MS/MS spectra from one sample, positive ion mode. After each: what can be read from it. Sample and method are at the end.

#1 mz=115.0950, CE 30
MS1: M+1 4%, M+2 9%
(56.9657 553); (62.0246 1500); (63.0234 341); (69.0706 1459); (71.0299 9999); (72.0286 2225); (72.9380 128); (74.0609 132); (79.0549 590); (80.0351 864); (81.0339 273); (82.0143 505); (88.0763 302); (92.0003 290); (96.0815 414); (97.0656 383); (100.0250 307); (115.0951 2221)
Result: Tentative composition C6H12NO+. The selected precursor is its M+1 isotope peak. Retention 447 s.

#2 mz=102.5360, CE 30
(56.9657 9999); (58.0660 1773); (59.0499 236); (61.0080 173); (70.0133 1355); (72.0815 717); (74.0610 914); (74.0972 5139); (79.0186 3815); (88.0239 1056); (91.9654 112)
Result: Unknown. The spectrum may be mixed. Retention 449 s.

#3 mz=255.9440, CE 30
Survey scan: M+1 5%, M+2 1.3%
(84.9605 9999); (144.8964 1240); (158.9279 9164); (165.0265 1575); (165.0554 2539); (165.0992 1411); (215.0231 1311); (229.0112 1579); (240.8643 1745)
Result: Reads as inorganic or metal-containing ion. (p = 0.80). Retention 449 s.

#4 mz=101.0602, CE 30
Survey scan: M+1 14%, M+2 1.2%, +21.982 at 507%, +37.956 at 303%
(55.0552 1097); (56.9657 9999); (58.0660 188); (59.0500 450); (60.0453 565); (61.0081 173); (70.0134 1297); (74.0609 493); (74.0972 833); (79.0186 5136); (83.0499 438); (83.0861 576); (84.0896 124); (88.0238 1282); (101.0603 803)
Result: Likely formula C5H8O2 ([M+H]+, ion C5H9O2+). Much of the strong signal is not assigned to this ion. Retention 450 s.

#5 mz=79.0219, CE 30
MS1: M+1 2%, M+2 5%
(56.9657 114); (61.0115 2837) [C2H5S+ (H2O lost)]; (62.0193 713); (62.9908 370) [CH3OS+ (CH4 lost)]; (63.9986 9184); (79.0219 9999) [precursor]
Result: Tentative composition C2H7OS+. (p = 0.90). Retention 451 s.
Possible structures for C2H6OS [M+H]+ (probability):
- 0.41 Dimethyl sulfoxide, C[S+](C)[O-]
- 0.04 2-Mercaptoethanol, OCCS
- 0.55 not listed

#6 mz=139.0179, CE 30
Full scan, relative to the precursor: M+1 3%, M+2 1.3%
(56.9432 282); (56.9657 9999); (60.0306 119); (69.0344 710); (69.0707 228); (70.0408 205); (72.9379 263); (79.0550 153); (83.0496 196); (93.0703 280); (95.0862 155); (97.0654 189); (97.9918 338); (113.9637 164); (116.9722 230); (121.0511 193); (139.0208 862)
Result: Reads as inorganic or metal-containing ion. (p = 0.80). Retention 452 s.

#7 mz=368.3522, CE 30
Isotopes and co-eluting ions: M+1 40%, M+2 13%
(50.9065 684); (55.0552 1817) [C4H7+]; (69.0707 1775) [C5H9+]; (81.0707 1805) [C6H9+]; (83.0863 1460) [C6H11+]; (95.0861 1764) [C7H11+]; (97.1022 1352) [C7H13+]; (109.1017 891) [C8H13+]; (110.9501 826); (147.1172 1260) [C11H15+]; (165.0054 1028); (165.0637 1412); (165.1169 1047); (188.0462 867); (309.2789 9999) [C20H37O2+ (C3H9N lost)]; (341.3248 1122); (341.4222 1003); (368.3527 3818) [precursor]
Result: A weak lead: FA 18:1 ester of choline, C23H46NO2, [M]+. (p = 0.60). Retention 454 s.

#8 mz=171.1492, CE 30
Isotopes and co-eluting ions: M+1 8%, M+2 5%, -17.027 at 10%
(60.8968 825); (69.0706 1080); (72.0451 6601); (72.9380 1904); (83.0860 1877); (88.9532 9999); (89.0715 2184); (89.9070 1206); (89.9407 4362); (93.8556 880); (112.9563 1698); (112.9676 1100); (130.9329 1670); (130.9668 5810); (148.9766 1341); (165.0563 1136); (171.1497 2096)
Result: Composition C9H19N2O+; not identified further. This scan alone may not settle the call. Much of the strong signal is not assigned to this ion. Retention 454 s.

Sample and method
MS platform: Thermo Q Exactive Orbitrap
Sample: method: positive mode, reversed phase; run type: pooled QC; material: Cultured cells; chromatography: Reversed phase; Acquity UPLC HSS T3 (150 x 2.1mm,1.8um)
Dataset: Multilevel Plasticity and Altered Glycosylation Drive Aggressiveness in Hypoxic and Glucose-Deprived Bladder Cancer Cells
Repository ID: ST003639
